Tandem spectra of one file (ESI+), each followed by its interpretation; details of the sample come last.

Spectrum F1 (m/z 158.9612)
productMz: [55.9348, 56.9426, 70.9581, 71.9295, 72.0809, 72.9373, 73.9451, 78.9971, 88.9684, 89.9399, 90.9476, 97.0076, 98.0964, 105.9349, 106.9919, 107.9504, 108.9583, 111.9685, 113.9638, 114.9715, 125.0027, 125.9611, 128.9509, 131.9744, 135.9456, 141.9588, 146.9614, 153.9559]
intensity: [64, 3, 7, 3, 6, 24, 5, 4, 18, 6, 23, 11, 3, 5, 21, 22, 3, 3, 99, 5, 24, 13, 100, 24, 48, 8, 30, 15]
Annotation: Reads as inorganic or metal-containing ion. Estimated probability 0.80. RT = 0.1 min

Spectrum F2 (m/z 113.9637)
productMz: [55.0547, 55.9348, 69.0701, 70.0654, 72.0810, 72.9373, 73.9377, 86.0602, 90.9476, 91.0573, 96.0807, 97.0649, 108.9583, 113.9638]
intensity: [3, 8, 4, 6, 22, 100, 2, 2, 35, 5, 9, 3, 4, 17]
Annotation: Probably not a sample metabolite as such: iron adduct ion, FeC2H4NO+. A better scan would help confirm this. Estimated probability 0.95. RT = 0.1 min

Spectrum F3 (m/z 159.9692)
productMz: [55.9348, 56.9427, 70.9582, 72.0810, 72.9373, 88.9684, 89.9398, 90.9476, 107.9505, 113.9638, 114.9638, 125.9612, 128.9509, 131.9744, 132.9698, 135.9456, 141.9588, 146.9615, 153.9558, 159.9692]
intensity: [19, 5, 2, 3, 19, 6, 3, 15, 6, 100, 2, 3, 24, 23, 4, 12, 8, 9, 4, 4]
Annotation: Reads as inorganic or metal-containing ion. Estimated probability 0.80. RT = 0.1 min

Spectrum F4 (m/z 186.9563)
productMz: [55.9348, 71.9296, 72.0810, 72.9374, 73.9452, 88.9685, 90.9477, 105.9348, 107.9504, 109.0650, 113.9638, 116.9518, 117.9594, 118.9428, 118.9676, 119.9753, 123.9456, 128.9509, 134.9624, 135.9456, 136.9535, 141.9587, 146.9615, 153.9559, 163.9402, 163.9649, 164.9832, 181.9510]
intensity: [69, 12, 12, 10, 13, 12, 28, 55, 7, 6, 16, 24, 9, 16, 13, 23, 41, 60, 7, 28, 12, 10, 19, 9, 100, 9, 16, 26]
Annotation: Reads as inorganic or metal-containing ion. Estimated probability 0.80. RT = 0.1 min

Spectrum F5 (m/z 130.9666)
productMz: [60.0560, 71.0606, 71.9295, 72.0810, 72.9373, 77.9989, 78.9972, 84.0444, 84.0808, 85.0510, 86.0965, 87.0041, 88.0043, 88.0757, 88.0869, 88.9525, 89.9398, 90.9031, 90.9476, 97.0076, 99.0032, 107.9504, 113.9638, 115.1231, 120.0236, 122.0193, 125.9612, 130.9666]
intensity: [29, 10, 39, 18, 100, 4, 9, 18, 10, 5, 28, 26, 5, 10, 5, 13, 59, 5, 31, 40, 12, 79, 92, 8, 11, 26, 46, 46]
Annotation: Probably not a sample metabolite as such: iron adduct ion, FeC2H5NO2+. Estimated probability 0.97. RT = 0.1 min

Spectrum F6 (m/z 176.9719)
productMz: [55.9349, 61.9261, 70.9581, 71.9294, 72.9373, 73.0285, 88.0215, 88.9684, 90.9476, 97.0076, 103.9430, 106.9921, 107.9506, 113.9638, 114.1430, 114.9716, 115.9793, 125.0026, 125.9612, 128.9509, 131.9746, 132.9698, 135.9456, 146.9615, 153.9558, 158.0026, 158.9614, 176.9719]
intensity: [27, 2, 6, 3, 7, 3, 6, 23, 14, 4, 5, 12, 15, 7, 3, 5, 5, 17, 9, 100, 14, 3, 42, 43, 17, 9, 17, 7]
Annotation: Reads as inorganic or metal-containing ion. Estimated probability 0.80. RT = 0.1 min

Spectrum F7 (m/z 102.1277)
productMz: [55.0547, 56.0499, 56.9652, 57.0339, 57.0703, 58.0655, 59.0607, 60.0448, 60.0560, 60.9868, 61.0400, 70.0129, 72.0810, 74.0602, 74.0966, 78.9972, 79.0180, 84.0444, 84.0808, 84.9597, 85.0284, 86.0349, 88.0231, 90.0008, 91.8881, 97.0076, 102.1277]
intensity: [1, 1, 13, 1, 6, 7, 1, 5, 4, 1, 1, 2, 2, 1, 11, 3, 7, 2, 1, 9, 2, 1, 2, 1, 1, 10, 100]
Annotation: Neutral losses: C2H4 to 74.0966, C2H7N to 57.0703. Ion C6H16N+, likely [M+H]+ of C6H15N; structure open. RT = 0.1 min

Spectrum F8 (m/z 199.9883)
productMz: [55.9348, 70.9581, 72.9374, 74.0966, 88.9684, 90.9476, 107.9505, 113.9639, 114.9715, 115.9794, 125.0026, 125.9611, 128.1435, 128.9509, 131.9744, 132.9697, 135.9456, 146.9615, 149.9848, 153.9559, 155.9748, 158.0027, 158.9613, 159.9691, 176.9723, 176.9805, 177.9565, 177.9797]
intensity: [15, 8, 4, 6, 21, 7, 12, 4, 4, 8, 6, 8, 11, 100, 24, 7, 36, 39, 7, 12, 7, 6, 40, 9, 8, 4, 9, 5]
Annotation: Reads as inorganic or metal-containing ion. Estimated probability 0.80. RT = 0.1 min

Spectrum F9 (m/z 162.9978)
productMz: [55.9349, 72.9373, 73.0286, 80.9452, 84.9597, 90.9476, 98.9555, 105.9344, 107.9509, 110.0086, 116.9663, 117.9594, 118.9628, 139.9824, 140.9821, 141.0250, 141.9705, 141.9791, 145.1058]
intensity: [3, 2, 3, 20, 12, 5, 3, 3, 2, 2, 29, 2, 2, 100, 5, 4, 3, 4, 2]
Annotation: Reads as inorganic or metal-containing ion. Estimated probability 0.80. RT = 0.1 min

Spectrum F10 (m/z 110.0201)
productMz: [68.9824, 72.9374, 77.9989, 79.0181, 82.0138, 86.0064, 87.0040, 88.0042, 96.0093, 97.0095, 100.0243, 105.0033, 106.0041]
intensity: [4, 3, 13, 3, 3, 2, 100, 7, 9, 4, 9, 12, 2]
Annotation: Probably not a sample metabolite as such: magnesium adduct ion, MgC2H4N3O+. Estimated probability 0.91. RT = 0.1 min

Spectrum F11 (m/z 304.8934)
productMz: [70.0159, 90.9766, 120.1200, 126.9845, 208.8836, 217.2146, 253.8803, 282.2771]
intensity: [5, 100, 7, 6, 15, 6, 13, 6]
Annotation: Reads as inorganic or metal-containing ion. Estimated probability 0.80. RT = 0.2 min

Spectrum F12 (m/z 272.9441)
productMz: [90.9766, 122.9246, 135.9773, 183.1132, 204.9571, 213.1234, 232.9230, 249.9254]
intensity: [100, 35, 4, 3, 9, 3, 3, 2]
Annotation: Reads as inorganic or metal-containing ion. Estimated probability 0.80. RT = 0.2 min

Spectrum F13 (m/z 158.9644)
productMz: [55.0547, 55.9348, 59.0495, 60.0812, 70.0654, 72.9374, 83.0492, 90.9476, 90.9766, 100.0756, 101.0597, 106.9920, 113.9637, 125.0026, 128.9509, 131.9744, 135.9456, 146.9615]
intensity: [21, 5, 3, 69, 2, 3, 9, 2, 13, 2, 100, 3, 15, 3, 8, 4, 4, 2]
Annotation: Reads as inorganic or metal-containing ion. A better scan would help confirm this. Estimated probability 0.78. RT = 0.2 min

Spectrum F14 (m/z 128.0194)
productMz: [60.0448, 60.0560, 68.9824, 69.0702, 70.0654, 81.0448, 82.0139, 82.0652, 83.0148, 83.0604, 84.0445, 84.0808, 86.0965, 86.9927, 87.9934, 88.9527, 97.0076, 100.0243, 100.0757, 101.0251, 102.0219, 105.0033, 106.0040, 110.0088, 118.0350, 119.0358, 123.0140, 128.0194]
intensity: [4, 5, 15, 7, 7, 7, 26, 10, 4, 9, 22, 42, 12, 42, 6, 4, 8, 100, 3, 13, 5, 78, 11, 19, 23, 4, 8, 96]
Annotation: Probably not a sample metabolite as such: magnesium adduct ion, MgC3H6NO3+. Estimated probability 0.86. RT = 0.2 min

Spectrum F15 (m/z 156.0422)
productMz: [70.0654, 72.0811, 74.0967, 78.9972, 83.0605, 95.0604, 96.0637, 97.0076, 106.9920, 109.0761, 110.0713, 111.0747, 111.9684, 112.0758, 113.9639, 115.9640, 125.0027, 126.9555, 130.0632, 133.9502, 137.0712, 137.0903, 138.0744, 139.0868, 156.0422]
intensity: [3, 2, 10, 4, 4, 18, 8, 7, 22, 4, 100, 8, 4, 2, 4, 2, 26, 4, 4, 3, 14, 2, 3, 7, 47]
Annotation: Ion formula probably C3H11NO4P+. This spectrum alone may not be enough to confirm it. Some main peaks are unassigned, so the spectrum may be mixed. RT = 0.2 min

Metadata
Species: Homo sapiens
Mass spectrometer: Q Exactive
Study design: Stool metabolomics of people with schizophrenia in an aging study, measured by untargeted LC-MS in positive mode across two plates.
Sample: method: positive mode, Q Exactive; clinical group: schizophrenia; material: stool
Study: Schizophrenia and aging study
